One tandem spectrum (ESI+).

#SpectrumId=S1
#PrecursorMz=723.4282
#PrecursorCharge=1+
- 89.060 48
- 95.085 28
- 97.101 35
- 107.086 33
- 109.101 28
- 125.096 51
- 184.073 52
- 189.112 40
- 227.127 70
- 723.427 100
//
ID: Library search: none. Formula candidates: C32H68O15P+ (score 0.46, explains 100%); C37H64NaO12+ (score 0.13, explains 100%). By mass alone: 109.101 C8H13+, 107.086 C8H11+, 97.101 C7H13+, 95.085 C7H11+, 89.060 C4H9O2+. Commonly read as 89.060 (polyethylene glycol unit), though other structures fit. Retention time: 6.7 min.

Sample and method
Source given for the study: built environment
Acquired on: Q Exactive
Method: C18 positive ESI Q Exactive Plus
Extract: 50% ethanol
Study: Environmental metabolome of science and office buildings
